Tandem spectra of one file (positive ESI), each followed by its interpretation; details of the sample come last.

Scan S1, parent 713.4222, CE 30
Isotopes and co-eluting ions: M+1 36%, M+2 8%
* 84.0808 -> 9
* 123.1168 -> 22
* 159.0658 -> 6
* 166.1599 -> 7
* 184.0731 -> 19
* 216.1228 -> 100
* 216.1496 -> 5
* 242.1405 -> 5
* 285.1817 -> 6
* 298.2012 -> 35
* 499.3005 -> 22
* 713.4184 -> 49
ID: By mass alone: 159.0658 C8H7N4+, 123.1168 C9H15+, 84.0808 C5H10N+. No confident formula. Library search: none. Eluted at 1.6 min.

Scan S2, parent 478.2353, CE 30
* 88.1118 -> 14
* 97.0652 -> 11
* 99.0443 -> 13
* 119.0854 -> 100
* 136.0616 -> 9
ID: By mass alone: 136.0616 C5H6N5+, 119.0854 C9H11+, 99.0443 C5H7O2+, 88.1118 C5H14N+. Tentative formulas, best first: C25H29FN7O2+ 0.23. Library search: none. The spectrum may be mixed. Eluted at 1.6 min.

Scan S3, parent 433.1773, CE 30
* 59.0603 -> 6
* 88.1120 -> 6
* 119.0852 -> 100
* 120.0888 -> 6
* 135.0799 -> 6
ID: By mass alone: 135.0799 C9H11O+, 119.0852 C9H11+, 88.1120 C5H14N+, 59.0603 C2H7N2+. No confident formula. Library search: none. The spectrum may be mixed. Eluted at 1.6 min.

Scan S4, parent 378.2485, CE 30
* 57.0335 -> 37 = C3H5O+
* 59.0491 -> 43 = C3H7O+
* 97.0650 -> 100 = C6H9O+
* 99.0438 -> 55 = C5H7O2+
* 101.0595 -> 29 = C5H9O2+
* 109.1011 -> 26 = C8H13+
* 113.0595 -> 31 = C6H9O2+
* 115.0750 -> 30 = C6H11O2+
* 119.0859 -> 29 = C9H11+
* 141.0914 -> 35 = C8H13O2+
* 169.0105 -> 30
ID: Ion formula probably C18H36NO7+. The spectrum may be mixed. Eluted at 1.6 min.

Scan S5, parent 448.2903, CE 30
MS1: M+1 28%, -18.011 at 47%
* 88.1117 -> 100 = C5H14N+
* 97.0650 -> 28 = C6H9O+
* 99.0440 -> 27 = C5H7O2+
* 109.1030 -> 22
* 113.0596 -> 28 = C6H9O2+
* 268.2646 -> 28
ID: Ion formula probably C22H42NO8+. Eluted at 1.6 min.

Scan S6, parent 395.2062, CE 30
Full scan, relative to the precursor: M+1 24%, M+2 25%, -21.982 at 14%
* 55.0178 -> 100 = C3H3O+
* 55.0544 -> 5 = C4H7+
* 81.0698 -> 56 = C6H9+
* 83.0854 -> 12 = C6H11+
* 97.0646 -> 7 = C6H9O+
* 99.0802 -> 16 = C6H11O+
* 123.0806 -> 4 = C8H11O+
* 153.0909 -> 5 = C9H13O2+
* 155.1070 -> 12 = C9H15O2+
* 225.1117 -> 83 = C12H17O4+ (C9H14O3 lost)
* 395.2044 -> 11 = C21H31O7+ precursor
ID: Ion formula probably C21H31O7+. Eluted at 1.6 min.

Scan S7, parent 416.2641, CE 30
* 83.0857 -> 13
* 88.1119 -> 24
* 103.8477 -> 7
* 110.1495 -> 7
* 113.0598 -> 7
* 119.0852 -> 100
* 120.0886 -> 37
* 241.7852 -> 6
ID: By mass alone: 119.0852 C9H11+, 113.0598 C6H9O2+, 88.1119 C5H14N+, 83.0857 C6H11+. No confident formula. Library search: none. The spectrum may be mixed. Eluted at 1.6 min.

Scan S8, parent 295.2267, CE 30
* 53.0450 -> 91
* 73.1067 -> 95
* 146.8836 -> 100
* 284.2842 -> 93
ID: Composition C18H31O3+; not identified further. A better scan would help confirm this. The spectrum may be mixed. Eluted at 1.6 min.

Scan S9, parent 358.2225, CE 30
* 88.1118 -> 100 = C5H14N+
* 123.0804 -> 79 = C8H11O+
* 169.0857 -> 80 = C9H13O3+ (C9H19NO3 lost)
* 189.9825 -> 81
ID: Composition C18H32NO6+; not identified further. Likely class: Fatty Acyls. A better scan would help confirm this. The spectrum may be mixed. Eluted at 1.6 min.

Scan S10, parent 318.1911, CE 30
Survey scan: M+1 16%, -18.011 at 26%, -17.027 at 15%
* 69.0696 -> 20 = C5H9+
* 97.0649 -> 57 = C6H9O+
* 99.0437 -> 100 = C5H7O2+
* 101.0597 -> 55 = C5H9O2+
* 109.0646 -> 24 = C7H9O+
* 113.0595 -> 40 = C6H9O2+
* 115.0756 -> 44 = C6H11O2+
* 137.0969 -> 25
* 157.0862 -> 29 = C8H13O3+ (C7H15NO3 lost)
ID: C15H28NO6+; most likely C15H24O6 as [M+NH4]+. No structure assigned. Eluted at 1.6 min.

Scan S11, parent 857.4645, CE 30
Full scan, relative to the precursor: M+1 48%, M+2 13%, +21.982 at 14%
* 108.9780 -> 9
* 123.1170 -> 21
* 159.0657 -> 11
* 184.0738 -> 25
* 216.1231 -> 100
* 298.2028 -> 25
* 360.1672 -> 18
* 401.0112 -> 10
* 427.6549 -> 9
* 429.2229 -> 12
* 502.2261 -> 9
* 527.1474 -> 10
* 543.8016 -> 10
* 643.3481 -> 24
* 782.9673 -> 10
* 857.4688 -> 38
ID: By mass alone: 159.0657 C8H7N4+, 123.1170 C9H15+. No confident formula. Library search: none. Eluted at 1.6 min.

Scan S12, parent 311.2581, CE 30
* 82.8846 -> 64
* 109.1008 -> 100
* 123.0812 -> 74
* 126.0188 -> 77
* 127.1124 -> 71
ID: Composition C19H35O3+; not identified further. A better scan would help confirm this. The spectrum may be mixed. Eluted at 1.6 min.

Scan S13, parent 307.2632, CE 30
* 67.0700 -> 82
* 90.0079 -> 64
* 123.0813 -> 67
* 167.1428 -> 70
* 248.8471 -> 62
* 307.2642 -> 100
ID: Composition C20H35O2+; not identified further. A better scan would help confirm this. The spectrum may be mixed. Eluted at 1.6 min.

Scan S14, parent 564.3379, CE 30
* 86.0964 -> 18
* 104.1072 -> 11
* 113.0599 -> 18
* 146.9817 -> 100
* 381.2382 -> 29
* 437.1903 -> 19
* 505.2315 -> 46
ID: Ion formula probably C27H50NO11+. A better scan would help confirm this. The spectrum may be mixed. Eluted at 1.6 min.

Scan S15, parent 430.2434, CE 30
* 67.9098 -> 31
* 88.1121 -> 100
* 127.0750 -> 55 = C7H11O2+
* 133.0646 -> 53 = C9H9O+
* 155.0706 -> 55 = C8H11O3+
* 216.1235 -> 41 = C10H18NO4+
* 342.2800 -> 53
ID: Ion formula probably C21H36NO8+. The spectrum may be mixed. Eluted at 1.6 min.

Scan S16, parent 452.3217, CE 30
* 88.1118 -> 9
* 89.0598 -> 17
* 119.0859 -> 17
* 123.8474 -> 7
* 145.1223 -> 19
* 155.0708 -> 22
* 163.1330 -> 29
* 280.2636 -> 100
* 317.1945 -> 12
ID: Ion formula probably C22H46NO8+. A better scan would help confirm this. Some main peaks are unassigned, so the spectrum may be mixed. The spectrum may be mixed. Eluted at 1.6 min.

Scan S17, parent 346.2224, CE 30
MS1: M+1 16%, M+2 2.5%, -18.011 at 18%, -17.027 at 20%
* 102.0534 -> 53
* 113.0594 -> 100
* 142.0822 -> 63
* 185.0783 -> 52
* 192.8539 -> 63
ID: Ion formula probably C17H32NO6+. A better scan would help confirm this. Some main peaks are unassigned, so the spectrum may be mixed. Eluted at 1.6 min.

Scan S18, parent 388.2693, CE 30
* 88.1116 -> 62 = C5H14N+
* 113.0595 -> 13 = C6H9O2+
* 169.2141 -> 13
* 173.1820 -> 14
* 184.1702 -> 100 = C11H22NO+
ID: Ion formula probably C20H38NO6+. A better scan would help confirm this. The spectrum may be mixed. Eluted at 1.6 min.

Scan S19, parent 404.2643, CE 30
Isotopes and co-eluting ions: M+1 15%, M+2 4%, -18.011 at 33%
* 59.0604 -> 59
* 88.1123 -> 100 = C5H14N+
* 99.0440 -> 54 = C5H7O2+
* 123.0801 -> 77 = C8H11O+
* 227.8262 -> 47
ID: Ion formula probably C20H38NO7+. A better scan would help confirm this. Eluted at 1.6 min.

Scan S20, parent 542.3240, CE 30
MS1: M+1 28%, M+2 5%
* 184.0732 -> 100 = C5H15NO4P+
ID: Composition C28H49NO7P+; not identified further. Likely class: Glycerophospholipids. Eluted at 1.6 min.

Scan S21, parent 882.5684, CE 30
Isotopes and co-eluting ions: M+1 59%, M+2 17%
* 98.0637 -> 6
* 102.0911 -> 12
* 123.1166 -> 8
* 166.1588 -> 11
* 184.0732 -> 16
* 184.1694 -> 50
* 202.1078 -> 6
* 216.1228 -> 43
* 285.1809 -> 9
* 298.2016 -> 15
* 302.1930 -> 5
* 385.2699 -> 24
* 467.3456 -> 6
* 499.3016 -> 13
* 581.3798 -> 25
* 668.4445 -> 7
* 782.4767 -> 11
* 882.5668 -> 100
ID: By mass alone: 166.1588 C11H20N+, 123.1166 C9H15+, 102.0911 C5H12NO+. No confident formula. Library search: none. Eluted at 1.6 min.

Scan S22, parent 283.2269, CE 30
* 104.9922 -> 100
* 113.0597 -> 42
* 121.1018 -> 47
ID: Ion formula probably C17H31O3+. A better scan would help confirm this. The spectrum may be mixed. Eluted at 1.6 min.

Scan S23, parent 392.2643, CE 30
* 88.1123 -> 81 = C5H14N+
* 97.0647 -> 88 = C6H9O+
* 99.0440 -> 100 = C5H7O2+
* 111.0432 -> 39 = C6H7O2+
* 113.0590 -> 56 = C6H9O2+
* 115.8515 -> 41
* 123.0801 -> 45 = C8H11O+
* 149.0233 -> 52 = C8H5O3+
* 150.0277 -> 42
* 246.8177 -> 40
ID: Ion formula probably C19H38NO7+. The spectrum may be mixed. Eluted at 1.6 min.

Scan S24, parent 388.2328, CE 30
* 88.1120 -> 57 = C5H14N+
* 97.0647 -> 14 = C6H9O+
* 110.8736 -> 13
* 184.1690 -> 100 = C11H22NO+
* 247.9566 -> 15
ID: Ion formula probably C19H34NO7+. The spectrum may be mixed. Eluted at 1.6 min.

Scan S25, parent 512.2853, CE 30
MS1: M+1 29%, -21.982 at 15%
* 88.1125 -> 85
* 89.0599 -> 100 = C4H9O2+
* 96.9223 -> 65
* 133.0858 -> 73 = C6H13O3+
* 225.1113 -> 72 = C12H17O4+
ID: Ion formula probably C26H42NO9+. A better scan would help confirm this. Eluted at 1.6 min.

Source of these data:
Source: Caenorhabditis elegans
Mass spectrometer: Thermo Orbitrap ID-X Tribrid
Time: day 1 adult
Material: whole worms (day 1 adults)
Medium: NGM plates with OP50, 51 mM NaCl
Method: positive mode lipidomics, C18
Genotype: wild type
Sample: sample source: C.Elegans tissue
Title: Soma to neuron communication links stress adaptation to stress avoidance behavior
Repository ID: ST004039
